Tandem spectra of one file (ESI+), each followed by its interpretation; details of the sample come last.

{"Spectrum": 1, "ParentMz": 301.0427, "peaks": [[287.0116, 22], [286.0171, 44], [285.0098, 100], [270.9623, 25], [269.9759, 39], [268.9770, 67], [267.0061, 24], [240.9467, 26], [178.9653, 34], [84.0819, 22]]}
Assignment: Small ions: 84.0819 C5H10N+. Commonly read as 84.0819 (lysine or pipecolate immonium), though other structures fit. Formula: undetermined. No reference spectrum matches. Elutes at 241 s.

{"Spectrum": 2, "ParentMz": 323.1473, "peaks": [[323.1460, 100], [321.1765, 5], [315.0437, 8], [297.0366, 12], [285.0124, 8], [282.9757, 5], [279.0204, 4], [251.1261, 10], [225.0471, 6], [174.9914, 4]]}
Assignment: Formula: undetermined. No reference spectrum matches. Elutes at 240 s.

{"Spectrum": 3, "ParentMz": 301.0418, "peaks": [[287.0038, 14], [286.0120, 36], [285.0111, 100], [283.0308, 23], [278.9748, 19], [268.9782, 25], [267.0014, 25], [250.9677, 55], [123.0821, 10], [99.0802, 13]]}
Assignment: Neutral losses: H2O to 283.0308. Formula: undetermined. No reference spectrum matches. Elutes at 247 s.

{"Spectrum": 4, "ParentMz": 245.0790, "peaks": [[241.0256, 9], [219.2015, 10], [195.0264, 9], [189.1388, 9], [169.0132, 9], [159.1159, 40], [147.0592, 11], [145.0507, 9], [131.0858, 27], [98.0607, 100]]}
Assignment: Small ions: 131.0858 C10H11+, 98.0607 C5H8NO+. Formula: undetermined. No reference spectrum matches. Elutes at 238 s.

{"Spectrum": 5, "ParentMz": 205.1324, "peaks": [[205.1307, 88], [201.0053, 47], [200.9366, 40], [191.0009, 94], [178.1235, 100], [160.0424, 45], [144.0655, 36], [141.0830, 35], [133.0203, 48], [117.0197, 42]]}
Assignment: Best ion formula, uncertain: C10H18N2NaO+. Another ion of the same compound would help confirm this. Much of the strong signal is not assigned to this ion. Elutes at 243 s.

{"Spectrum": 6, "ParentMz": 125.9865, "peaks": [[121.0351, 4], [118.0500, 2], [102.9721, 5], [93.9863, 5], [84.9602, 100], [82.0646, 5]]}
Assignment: Reads as inorganic or metal-containing ion. Confidence 0.80. Elutes at 245 s.

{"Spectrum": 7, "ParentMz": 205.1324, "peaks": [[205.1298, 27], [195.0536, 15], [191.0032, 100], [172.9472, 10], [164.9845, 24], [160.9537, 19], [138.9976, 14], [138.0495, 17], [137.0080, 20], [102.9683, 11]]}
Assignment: Best ion formula, uncertain: C10H18N2NaO+. Another ion of the same compound would help confirm this. Much of the strong signal is not assigned to this ion. Elutes at 239 s.

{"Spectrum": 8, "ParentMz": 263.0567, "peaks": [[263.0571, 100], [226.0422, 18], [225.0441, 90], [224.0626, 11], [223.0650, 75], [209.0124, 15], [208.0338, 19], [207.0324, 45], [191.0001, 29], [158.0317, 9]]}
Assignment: Reads as siloxane background ion. Confidence 0.95. Elutes at 243 s.

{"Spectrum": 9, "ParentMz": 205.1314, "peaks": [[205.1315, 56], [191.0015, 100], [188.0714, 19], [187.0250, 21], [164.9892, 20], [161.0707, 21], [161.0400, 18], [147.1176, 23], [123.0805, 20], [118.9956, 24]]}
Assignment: Best ion formula, uncertain: C10H18N2NaO+. Another ion of the same compound would help confirm this. Much of the strong signal is not assigned to this ion. Elutes at 245 s.

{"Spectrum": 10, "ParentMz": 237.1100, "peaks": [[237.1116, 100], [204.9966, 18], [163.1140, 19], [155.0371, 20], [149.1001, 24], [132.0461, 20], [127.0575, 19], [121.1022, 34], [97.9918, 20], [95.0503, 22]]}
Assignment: Small ions: 121.1022 C9H13+, 95.0503 C6H7O+. Formula: undetermined. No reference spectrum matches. Elutes at 242 s.

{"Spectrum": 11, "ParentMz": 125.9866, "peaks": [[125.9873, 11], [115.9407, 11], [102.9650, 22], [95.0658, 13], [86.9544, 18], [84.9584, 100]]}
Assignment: Reads as inorganic or metal-containing ion. Confidence 0.65. Elutes at 250 s.

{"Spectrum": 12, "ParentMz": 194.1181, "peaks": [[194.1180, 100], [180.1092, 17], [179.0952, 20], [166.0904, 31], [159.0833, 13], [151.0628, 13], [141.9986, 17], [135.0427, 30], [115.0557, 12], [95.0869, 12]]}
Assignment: Ion C11H16NO2+, likely [M+H]+ of C11H15NO2; structure open. Elutes at 239 s.

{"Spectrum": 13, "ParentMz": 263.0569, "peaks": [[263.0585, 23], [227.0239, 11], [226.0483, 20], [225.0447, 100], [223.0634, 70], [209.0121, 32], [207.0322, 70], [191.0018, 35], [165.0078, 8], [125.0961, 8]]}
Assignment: Reads as siloxane background ion. Confidence 0.95. Elutes at 241 s.

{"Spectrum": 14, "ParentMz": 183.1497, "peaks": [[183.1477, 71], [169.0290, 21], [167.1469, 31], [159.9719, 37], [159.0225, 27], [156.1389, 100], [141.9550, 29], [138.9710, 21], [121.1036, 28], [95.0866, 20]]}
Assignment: Neutral losses: HCN to 156.1389. Small ions: 156.1389 C9H18NO+, 95.0866 C7H11+. Formula: undetermined. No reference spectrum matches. Elutes at 249 s.

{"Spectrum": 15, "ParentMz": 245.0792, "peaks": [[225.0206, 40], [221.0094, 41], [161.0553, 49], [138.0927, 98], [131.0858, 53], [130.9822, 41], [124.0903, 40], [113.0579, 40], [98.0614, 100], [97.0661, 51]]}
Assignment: Best ion formula, uncertain: C12H14NaO4+. A better scan would help confirm this. Elutes at 237 s.

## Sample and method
Organism or sample type: Eggerthella lenta
Mass spectrometer: maXis
Study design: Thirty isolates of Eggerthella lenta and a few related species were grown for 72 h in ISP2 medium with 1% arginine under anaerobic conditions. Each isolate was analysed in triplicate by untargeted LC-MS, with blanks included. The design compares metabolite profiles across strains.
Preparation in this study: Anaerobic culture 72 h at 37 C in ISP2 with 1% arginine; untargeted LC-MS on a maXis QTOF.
This injection: setting: anaerobic, 37 C; strain: ATCC25559; time: 72 h; medium: ISP2 with 1% arginine; method: maXis
Project: UCSF E lenta cultures of 30 isolates
MassIVE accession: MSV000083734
